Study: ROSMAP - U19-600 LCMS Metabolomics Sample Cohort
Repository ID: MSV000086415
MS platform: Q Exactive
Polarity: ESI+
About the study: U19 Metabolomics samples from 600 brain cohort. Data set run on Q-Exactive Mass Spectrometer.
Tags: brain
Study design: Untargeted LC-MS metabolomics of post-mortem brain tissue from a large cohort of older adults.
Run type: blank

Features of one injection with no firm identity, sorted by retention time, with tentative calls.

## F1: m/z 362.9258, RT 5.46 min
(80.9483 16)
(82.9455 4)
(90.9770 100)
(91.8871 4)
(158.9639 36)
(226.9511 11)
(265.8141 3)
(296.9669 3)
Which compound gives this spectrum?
Reads as inorganic or metal-containing ion. (p = 0.80)

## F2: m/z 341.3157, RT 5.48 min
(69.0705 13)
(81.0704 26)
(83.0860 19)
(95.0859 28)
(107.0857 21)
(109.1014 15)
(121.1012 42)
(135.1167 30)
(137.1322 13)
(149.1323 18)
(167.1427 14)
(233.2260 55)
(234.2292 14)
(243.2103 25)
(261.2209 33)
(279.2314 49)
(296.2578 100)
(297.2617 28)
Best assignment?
Precursor loses C2H7N to 296.2578. Tentative composition C20H41N2O2+. This scan alone may not settle the call. (p = 0.73).
Ranked candidates for C20H40N2O2 [M+H]+: CC(C)CCC(CC(=O)NCCCN(C)C)C1CCOC(C)(C)C1 (0.20); not listed (0.80)

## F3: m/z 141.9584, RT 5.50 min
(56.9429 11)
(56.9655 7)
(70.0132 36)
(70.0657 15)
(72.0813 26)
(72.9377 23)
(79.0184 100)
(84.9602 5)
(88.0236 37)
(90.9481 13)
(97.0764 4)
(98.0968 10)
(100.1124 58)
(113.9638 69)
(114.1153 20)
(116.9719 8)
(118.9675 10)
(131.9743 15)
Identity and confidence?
Likely iron adduct ion: FeC3H4NO2+. This scan alone may not settle the call. (p = 0.95)

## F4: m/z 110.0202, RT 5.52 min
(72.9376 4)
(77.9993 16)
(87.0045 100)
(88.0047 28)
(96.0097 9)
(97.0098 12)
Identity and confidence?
Likely magnesium adduct ion: MgC2H4N3O+. This scan alone may not settle the call. (p = 0.89)

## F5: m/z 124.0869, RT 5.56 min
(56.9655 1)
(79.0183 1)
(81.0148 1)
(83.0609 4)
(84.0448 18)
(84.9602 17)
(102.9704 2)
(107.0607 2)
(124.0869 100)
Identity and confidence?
Precursor loses NH3 to 107.0607. Ion formula C6H10N3+; adduct and structure open. This scan alone may not settle the call.

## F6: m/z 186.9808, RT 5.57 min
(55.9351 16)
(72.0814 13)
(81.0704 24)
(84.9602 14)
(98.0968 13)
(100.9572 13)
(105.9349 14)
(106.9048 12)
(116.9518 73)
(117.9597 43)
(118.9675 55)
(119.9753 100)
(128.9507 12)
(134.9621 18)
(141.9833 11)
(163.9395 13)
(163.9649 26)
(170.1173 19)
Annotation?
Reads as inorganic or metal-containing ion. (p = 0.80)

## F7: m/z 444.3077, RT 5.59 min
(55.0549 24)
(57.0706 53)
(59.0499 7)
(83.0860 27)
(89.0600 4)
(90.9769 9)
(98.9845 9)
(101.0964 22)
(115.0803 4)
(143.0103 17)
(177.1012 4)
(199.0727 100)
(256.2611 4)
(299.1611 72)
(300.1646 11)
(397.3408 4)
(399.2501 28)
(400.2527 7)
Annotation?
Precursor loses C2H7N to 399.2501. Ion C20H47NO7P+, likely [M+NH4]+ of C20H43O7P; structure open. Class: Organic phosphoric acids and derivatives. (p = 0.87)

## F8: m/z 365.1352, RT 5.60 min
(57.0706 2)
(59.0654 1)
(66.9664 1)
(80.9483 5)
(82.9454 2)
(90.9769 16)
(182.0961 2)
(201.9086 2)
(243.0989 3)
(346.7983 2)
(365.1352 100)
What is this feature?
Tentative composition C20H22NaO5+. This ion alone may not settle the call.

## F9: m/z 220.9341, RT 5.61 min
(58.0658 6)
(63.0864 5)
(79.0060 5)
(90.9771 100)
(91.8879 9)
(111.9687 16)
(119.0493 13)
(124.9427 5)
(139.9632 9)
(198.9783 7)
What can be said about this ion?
Reads as inorganic or metal-containing ion. (p = 0.80)

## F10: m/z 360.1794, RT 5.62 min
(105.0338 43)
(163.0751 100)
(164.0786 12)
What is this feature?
Likely Di(propylene glycol) dibenzoate, CC(COCC(C)OC(=O)c1ccccc1)OC(=O)c1ccccc1 or a close isomer (C20H22O5, [M+NH4]+). Class: Benzene and substituted derivatives. This scan alone may not settle the call. (p = 0.72).
Ranked candidates for C20H22O5 [M+NH4]+: Di(propylene glycol) dibenzoate, CC(COCC(C)OC(=O)c1ccccc1)OC(=O)c1ccccc1 (0.25); 2-(2-benzoyloxypropoxy)propyl benzoate, CC(COC(=O)c1ccccc1)OCC(C)OC(=O)c1ccccc1 (0.11); 2-(1-benzoyloxypropan-2-yloxy)propyl benzoate, CC(COC(=O)c1ccccc1)OC(C)COC(=O)c1ccccc1 (0.04); 3-(3-benzoyloxypropoxy)propyl benzoate, O=C(OCCCOCCCOC(=O)c1ccccc1)c1ccccc1 (0.04); not listed (0.56)

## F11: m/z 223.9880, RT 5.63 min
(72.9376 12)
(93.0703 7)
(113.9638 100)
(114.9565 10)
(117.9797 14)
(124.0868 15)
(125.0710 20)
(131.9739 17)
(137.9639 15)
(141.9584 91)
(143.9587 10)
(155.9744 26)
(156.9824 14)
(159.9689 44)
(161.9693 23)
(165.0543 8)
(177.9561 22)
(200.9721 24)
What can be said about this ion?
Reads as inorganic or metal-containing ion. (p = 0.80)

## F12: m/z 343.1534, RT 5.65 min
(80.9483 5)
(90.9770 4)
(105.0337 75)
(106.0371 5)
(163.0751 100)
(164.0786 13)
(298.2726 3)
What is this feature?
Tentatively Di(propylene glycol) dibenzoate, CC(COCC(C)OC(=O)c1ccccc1)OC(=O)c1ccccc1 (C20H22O5, [M+H]+). Class: Benzene and substituted derivatives. (p = 0.60).
Ranked candidates for C20H22O5 [M+H]+: Di(propylene glycol) dibenzoate, CC(COCC(C)OC(=O)c1ccccc1)OC(=O)c1ccccc1 (0.60); 2-(2-benzoyloxypropoxy)propyl benzoate, CC(COC(=O)c1ccccc1)OCC(C)OC(=O)c1ccccc1 (0.11); 3-(3-benzoyloxypropoxy)propyl benzoate, O=C(OCCCOCCCOC(=O)c1ccccc1)c1ccccc1 (0.10); 2-(1-benzoyloxypropan-2-yloxy)propyl benzoate, CC(COC(=O)c1ccccc1)OC(C)COC(=O)c1ccccc1 (0.09); not listed (0.10)

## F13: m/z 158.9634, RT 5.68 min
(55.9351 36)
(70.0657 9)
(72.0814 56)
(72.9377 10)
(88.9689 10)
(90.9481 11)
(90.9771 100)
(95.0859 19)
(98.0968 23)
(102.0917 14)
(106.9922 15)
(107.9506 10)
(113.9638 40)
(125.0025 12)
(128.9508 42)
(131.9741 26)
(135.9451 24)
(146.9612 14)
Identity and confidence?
Reads as inorganic or metal-containing ion. This scan alone may not settle the call. (p = 0.69)

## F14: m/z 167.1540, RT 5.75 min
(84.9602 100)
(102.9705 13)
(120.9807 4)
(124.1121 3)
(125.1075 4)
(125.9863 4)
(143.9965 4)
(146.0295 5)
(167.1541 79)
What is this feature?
Tentative composition C10H19N2+. This spectrum alone may not be enough to confirm it. Some main peaks are unassigned, so the spectrum may be mixed.

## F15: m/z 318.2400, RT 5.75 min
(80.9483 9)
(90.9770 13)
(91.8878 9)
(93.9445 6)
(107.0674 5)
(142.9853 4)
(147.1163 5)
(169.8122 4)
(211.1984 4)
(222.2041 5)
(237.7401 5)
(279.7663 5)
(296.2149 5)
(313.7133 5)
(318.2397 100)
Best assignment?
Ion formula C18H33NNaO2+; adduct and structure open. This ion alone may not settle the call.

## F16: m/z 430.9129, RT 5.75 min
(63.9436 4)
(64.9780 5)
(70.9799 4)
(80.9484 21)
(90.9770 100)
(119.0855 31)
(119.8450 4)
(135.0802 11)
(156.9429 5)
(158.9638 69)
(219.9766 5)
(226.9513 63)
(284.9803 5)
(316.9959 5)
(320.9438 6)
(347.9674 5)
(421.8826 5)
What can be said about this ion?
Likely salt cluster ion: C6H6O12Na7+. (p = 0.84)

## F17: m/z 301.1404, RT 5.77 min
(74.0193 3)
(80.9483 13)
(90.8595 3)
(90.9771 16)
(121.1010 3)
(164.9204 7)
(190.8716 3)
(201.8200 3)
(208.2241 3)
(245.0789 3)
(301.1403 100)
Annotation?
Precursor loses C4H8 to 245.0789. Tentative composition C16H22NaO4+. This scan alone may not settle the call.

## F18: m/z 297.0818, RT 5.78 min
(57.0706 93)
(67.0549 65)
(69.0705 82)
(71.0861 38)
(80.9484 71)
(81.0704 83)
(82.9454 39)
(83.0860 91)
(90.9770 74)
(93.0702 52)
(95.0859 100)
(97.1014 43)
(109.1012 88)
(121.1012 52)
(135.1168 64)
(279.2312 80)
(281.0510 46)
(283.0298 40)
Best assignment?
Reads as metal adduct ion. This scan alone may not settle the call. (p = 0.78)

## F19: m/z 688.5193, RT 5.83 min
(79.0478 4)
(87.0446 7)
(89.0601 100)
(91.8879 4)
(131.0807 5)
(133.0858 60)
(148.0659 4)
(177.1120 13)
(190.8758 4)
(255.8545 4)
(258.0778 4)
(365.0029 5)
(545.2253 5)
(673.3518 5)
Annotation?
Ion C34H74NO12+, likely [M+NH4]+ of C34H70O12; structure open. Class: Organooxygen compounds. (p = 0.85).
Ranked candidates for C34H70O12 [M+NH4]+: CCCCCCCCCCCCOCCOCCOCCOCCOCCOCCOCCOCCOCCOCCOCCO (0.36); CCCCCCCCCCC(C)OCCOCCOCCOCCOCCOCCOCCOCCOCCOCCOCCO (in silico) (0.04); not listed (0.60)

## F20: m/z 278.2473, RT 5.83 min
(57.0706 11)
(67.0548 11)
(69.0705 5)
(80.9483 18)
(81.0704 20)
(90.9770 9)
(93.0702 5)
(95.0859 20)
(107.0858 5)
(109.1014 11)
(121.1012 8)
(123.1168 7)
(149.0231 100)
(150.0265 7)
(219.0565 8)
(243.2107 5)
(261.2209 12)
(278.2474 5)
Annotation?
Precursor loses NH3 to 261.2209. Tentative composition C18H32NO+. Some main peaks are unassigned, so the spectrum may be mixed.

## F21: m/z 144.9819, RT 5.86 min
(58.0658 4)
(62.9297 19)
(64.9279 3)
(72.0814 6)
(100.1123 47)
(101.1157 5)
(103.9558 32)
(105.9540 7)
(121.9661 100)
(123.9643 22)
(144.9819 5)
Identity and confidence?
Reads as inorganic or metal-containing ion. (p = 0.80)

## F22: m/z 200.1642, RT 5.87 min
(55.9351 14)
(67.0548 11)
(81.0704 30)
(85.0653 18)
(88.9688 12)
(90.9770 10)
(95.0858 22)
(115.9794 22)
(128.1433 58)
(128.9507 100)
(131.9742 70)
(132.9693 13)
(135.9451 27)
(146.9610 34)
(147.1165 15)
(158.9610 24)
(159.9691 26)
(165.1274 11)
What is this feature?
Precursor loses H2O + NH3 to 165.1274. Tentative composition C11H22NO2+. Some main peaks are unassigned, so the spectrum may be mixed.

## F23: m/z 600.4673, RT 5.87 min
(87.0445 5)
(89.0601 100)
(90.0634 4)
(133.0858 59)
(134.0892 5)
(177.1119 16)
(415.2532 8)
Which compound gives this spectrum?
Likely Polidocanol, CCCCCCCCCCCCOCCOCCOCCOCCOCCOCCOCCOCCOCCO or a close isomer (C30H62O10, [M+NH4]+). Class: Organooxygen compounds. (p = 0.84).
Ranked candidates for C30H62O10 [M+NH4]+: Polidocanol, CCCCCCCCCCCCOCCOCCOCCOCCOCCOCCOCCOCCOCCO (0.84); not listed (0.16)

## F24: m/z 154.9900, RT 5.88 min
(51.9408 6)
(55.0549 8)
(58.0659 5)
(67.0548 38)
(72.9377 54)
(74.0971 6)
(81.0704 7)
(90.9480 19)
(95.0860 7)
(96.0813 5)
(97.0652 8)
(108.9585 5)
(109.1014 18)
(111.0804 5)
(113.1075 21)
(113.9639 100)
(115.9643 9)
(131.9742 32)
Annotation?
Likely iron adduct ion: FeC4H7N2O+. (p = 0.94)

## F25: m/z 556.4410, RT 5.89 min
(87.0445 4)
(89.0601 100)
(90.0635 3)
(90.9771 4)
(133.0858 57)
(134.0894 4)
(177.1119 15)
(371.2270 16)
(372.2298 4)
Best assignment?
Likely Octaethylene glycol monododecyl ether, CCCCCCCCCCCCOCCOCCOCCOCCOCCOCCOCCOCCO or a close isomer (C28H58O9, [M+NH4]+). Class: Organooxygen compounds. (p = 0.73).
Ranked candidates for C28H58O9 [M+NH4]+: Octaethylene glycol monododecyl ether, CCCCCCCCCCCCOCCOCCOCCOCCOCCOCCOCCOCCO (0.73); not listed (0.27)
